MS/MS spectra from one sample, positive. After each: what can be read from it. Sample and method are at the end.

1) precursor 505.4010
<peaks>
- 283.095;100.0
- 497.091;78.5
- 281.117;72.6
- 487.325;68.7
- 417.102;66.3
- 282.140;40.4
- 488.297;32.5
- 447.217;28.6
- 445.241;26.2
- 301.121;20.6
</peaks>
Ion formula probably C30H53N2O4+. A better scan would help confirm this. Much of the strong signal is not assigned to this ion. It comes off at 1141 s.

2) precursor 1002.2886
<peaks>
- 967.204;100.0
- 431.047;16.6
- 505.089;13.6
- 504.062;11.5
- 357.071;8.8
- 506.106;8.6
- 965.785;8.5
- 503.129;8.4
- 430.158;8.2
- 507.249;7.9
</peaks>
Likely siloxane background ion. A better scan would help confirm this. Confidence 0.93. It comes off at 1146 s.

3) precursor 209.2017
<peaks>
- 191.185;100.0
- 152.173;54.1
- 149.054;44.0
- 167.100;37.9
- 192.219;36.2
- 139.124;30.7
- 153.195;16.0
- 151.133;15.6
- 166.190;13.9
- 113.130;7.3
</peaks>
Ion formula C13H25N2+; adduct and structure open. A better scan would help confirm this. It comes off at 1147 s.

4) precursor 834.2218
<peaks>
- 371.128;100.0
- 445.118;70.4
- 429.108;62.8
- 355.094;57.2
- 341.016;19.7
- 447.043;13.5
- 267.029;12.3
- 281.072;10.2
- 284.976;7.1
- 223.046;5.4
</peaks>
Likely siloxane background ion. A better scan would help confirm this. Confidence 0.93. It comes off at 1167 s.

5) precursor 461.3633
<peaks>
- 149.024;100.0 C8H5O3+
- 255.121;3.2
- 167.034;2.9
</peaks>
Ion C29H49O4+, likely [M+H]+ of C29H48O4; structure open. Confidence 0.98. It comes off at 1170 s.
Ranked candidates for C29H48O4 [M+H]+: 1-O-decyl 2-O-undecyl benzene-1,2-dicarboxylate, CCCCCCCCCCCOC(=O)c1ccccc1C(=O)OCCCCCCCCCC: 0.23; 2-henicosoxycarbonylbenzoic acid, CCCCCCCCCCCCCCCCCCCCCOC(=O)c1ccccc1C(=O)O: 0.11; not listed: 0.66

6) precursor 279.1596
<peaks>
- 149.024;100.0 C8H5O3+
- 279.158;14.4 C16H23O4+ precursor
- 243.138;2.1
</peaks>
Ion C16H23O4+, likely [M+H]+ of C16H22O4; structure open. Class: Benzene and substituted derivatives. Confidence 0.86. It comes off at 1176 s.
Ranked candidates for C16H22O4 [M+H]+: Dibutyl phthalate, CCCCOC(=O)c1ccccc1C(=O)OCCCC: 0.15; Diisobutyl phthalate, CC(C)COC(=O)c1ccccc1C(=O)OCC(C)C: 0.07; Octyl hydrogen phthalate, CCCCCCCCOC(=O)c1ccccc1C(=O)O: 0.06; not listed: 0.72

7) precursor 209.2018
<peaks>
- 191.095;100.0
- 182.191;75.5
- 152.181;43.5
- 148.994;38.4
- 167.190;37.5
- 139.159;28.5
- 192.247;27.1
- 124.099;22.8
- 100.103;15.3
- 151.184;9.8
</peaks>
Ion formula C13H25N2+; adduct and structure open. A better scan would help confirm this. It comes off at 1180 s.

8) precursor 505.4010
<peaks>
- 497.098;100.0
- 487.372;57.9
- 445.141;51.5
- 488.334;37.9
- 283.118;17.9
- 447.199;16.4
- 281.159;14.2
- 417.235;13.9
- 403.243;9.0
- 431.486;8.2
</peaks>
Ion formula probably C30H53N2O4+. A better scan would help confirm this. It comes off at 1183 s.

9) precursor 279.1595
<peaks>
- 149.024;100.0 C8H5O3+
- 279.158;13.1 C16H23O4+ precursor
- 272.745;2.1
</peaks>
Ion C16H23O4+, likely [M+H]+ of C16H22O4; structure open. Class: Benzene and substituted derivatives. Confidence 0.76. It comes off at 1189 s.
Ranked candidates for C16H22O4 [M+H]+: Octyl hydrogen phthalate, CCCCCCCCOC(=O)c1ccccc1C(=O)O: 0.25; Diisobutyl phthalate, CC(C)COC(=O)c1ccccc1C(=O)OCC(C)C: 0.05; Dibutyl phthalate, CCCCOC(=O)c1ccccc1C(=O)OCCCC: 0.05; not listed: 0.65

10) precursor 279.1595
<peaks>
- 149.024;100.0 C8H5O3+
- 279.157;13.7 C16H23O4+ precursor
</peaks>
Ion C16H23O4+, likely [M+H]+ of C16H22O4; structure open. Confidence 0.89. It comes off at 1198 s.
Ranked candidates for C16H22O4 [M+H]+: Dibutyl phthalate, CCCCOC(=O)c1ccccc1C(=O)OCCCC: 0.26; Octyl hydrogen phthalate, CCCCCCCCOC(=O)c1ccccc1C(=O)O: 0.05; Diisobutyl phthalate, CC(C)COC(=O)c1ccccc1C(=O)OCC(C)C: 0.04; not listed: 0.65

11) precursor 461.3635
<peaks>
- 149.024;100.0 C8H5O3+
- 167.035;3.5
- 255.121;3.1
- 181.085;2.0
</peaks>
Ion C29H49O4+, likely [M+H]+ of C29H48O4; structure open. Class: Benzene and substituted derivatives. Confidence 0.98. It comes off at 1204 s.
Ranked candidates for C29H48O4 [M+H]+: 1-O-decyl 2-O-undecyl benzene-1,2-dicarboxylate, CCCCCCCCCCCOC(=O)c1ccccc1C(=O)OCCCCCCCCCC: 0.23; 2-henicosoxycarbonylbenzoic acid, CCCCCCCCCCCCCCCCCCCCCOC(=O)c1ccccc1C(=O)O: 0.11; not listed: 0.66

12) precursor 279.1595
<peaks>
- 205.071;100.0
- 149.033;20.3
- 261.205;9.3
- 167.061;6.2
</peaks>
Ion formula C16H23O4+; adduct and structure open. A better scan would help confirm this. Much of the strong signal is not assigned to this ion. It comes off at 1209 s.

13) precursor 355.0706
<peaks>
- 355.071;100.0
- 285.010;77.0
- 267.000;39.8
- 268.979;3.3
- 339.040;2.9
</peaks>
Likely siloxane background ion. Confidence 0.95. It comes off at 1215 s.

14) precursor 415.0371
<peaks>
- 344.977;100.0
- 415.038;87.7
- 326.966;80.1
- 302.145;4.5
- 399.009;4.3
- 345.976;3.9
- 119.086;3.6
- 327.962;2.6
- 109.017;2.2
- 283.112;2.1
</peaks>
Likely inorganic or metal-containing ion. Confidence 0.80. It comes off at 1220 s.

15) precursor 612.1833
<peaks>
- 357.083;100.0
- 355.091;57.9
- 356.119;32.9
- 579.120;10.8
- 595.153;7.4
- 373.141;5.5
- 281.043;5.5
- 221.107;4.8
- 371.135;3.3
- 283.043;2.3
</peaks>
Likely siloxane background ion. A better scan would help confirm this. Confidence 0.93. It comes off at 1224 s.

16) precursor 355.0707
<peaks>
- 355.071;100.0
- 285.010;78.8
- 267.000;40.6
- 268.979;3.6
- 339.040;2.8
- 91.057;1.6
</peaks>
Likely siloxane background ion. Confidence 0.95. It comes off at 1225 s.

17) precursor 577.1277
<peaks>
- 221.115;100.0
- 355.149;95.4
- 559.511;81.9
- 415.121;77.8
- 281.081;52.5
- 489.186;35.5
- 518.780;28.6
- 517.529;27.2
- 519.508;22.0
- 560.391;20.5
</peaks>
Likely siloxane background ion. A better scan would help confirm this. Confidence 0.93. It comes off at 1225 s.

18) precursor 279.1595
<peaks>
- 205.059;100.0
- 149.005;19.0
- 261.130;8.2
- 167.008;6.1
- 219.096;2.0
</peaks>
Ion formula C16H23O4+; adduct and structure open. A better scan would help confirm this. Much of the strong signal is not assigned to this ion. It comes off at 1228 s.

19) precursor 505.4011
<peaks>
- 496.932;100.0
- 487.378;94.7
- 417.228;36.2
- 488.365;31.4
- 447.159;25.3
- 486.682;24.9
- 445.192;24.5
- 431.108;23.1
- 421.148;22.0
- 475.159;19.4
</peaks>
Ion formula probably C30H53N2O4+. A better scan would help confirm this. It comes off at 1230 s.

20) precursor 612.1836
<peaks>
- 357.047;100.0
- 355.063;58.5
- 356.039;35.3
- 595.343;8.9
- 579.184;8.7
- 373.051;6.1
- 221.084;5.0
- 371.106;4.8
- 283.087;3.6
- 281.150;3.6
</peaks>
Likely siloxane background ion. A better scan would help confirm this. Confidence 0.93. It comes off at 1235 s.

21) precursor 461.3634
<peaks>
- 149.024;100.0 C8H5O3+
</peaks>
Ion C29H49O4+, likely [M+H]+ of C29H48O4; structure open. Class: Benzene and substituted derivatives. Confidence 0.98. It comes off at 1235 s.
Ranked candidates for C29H48O4 [M+H]+: 1-O-decyl 2-O-undecyl benzene-1,2-dicarboxylate, CCCCCCCCCCCOC(=O)c1ccccc1C(=O)OCCCCCCCCCC: 0.23; 2-henicosoxycarbonylbenzoic acid, CCCCCCCCCCCCCCCCCCCCCOC(=O)c1ccccc1C(=O)O: 0.11; not listed: 0.66

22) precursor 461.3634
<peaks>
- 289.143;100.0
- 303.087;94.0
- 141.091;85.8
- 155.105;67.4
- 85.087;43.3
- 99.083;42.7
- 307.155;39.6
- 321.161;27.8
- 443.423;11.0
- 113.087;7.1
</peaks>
Ion formula C29H49O4+; adduct and structure open. A better scan would help confirm this. Much of the strong signal is not assigned to this ion. It comes off at 1236 s.

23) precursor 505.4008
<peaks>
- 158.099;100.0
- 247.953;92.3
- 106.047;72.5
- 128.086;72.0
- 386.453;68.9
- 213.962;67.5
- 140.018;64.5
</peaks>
Ion formula probably C30H53N2O4+. A better scan would help confirm this. It comes off at 1241 s.

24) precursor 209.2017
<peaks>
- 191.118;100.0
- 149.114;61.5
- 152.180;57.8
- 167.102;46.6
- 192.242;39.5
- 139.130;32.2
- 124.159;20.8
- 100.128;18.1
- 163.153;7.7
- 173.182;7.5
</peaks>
Ion formula C13H25N2+; adduct and structure open. A better scan would help confirm this. It comes off at 1248 s.

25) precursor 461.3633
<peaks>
- 149.024;100.0 C8H5O3+
- 167.035;3.2
- 255.121;3.0
- 445.930;2.1
</peaks>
Ion C29H49O4+, likely [M+H]+ of C29H48O4; structure open. Class: Benzene and substituted derivatives. Confidence 0.98. It comes off at 1249 s.
Ranked candidates for C29H48O4 [M+H]+: 1-O-decyl 2-O-undecyl benzene-1,2-dicarboxylate, CCCCCCCCCCCOC(=O)c1ccccc1C(=O)OCCCCCCCCCC: 0.23; 2-henicosoxycarbonylbenzoic acid, CCCCCCCCCCCCCCCCCCCCCOC(=O)c1ccccc1C(=O)O: 0.11; not listed: 0.66

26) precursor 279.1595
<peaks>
- 149.024;100.0 C8H5O3+
- 279.157;11.7 C16H23O4+ precursor
- 139.114;2.2
- 162.109;2.1
</peaks>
Ion C16H23O4+, likely [M+H]+ of C16H22O4; structure open. Class: Benzene and substituted derivatives. Confidence 0.77. It comes off at 1255 s.
Ranked candidates for C16H22O4 [M+H]+: Dibutyl phthalate, CCCCOC(=O)c1ccccc1C(=O)OCCCC: 0.26; Diisobutyl phthalate, CC(C)COC(=O)c1ccccc1C(=O)OCC(C)C: 0.05; Octyl hydrogen phthalate, CCCCCCCCOC(=O)c1ccccc1C(=O)O: 0.05; not listed: 0.64

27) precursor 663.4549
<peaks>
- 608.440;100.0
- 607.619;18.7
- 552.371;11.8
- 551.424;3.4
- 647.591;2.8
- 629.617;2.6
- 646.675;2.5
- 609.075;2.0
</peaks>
[M+H]+ of C42H63O4P, probably Tris(2,4-di-tert-butylphenyl)phosphate, CC(C)(C)c1ccc(OP(=O)(Oc2ccc(C(C)(C)C)cc2C(C)(C)C)Oc2ccc(C(C)(C)C)cc2C(C)(C)C)c(C(C)(C)C)c1. A better scan would help confirm this. Confidence 0.77. It comes off at 1267 s.
Ranked candidates for C42H63O4P [M+H]+: Tris(2,4-di-tert-butylphenyl)phosphate, CC(C)(C)c1ccc(OP(=O)(Oc2ccc(C(C)(C)C)cc2C(C)(C)C)Oc2ccc(C(C)(C)C)cc2C(C)(C)C)c(C(C)(C)C)c1: 0.77; not listed: 0.23

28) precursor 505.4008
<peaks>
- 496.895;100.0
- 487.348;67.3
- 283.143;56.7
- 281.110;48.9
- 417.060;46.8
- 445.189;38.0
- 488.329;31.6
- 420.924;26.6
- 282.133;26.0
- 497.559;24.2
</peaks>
Ion formula probably C30H53N2O4+. A better scan would help confirm this. It comes off at 1275 s.

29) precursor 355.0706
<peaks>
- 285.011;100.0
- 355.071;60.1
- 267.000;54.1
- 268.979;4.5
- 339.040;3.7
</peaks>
Likely siloxane background ion. Confidence 0.95. It comes off at 1281 s.

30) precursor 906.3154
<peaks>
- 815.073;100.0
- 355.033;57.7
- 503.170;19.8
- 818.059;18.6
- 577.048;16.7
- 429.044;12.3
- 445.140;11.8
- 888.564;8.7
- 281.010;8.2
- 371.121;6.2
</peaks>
Likely siloxane background ion. A better scan would help confirm this. Confidence 0.93. It comes off at 1282 s.

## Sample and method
MS platform: LTQ Velos ETD
Run type: blank
Method: lipidomics LC-MS/MS positive mode
Study: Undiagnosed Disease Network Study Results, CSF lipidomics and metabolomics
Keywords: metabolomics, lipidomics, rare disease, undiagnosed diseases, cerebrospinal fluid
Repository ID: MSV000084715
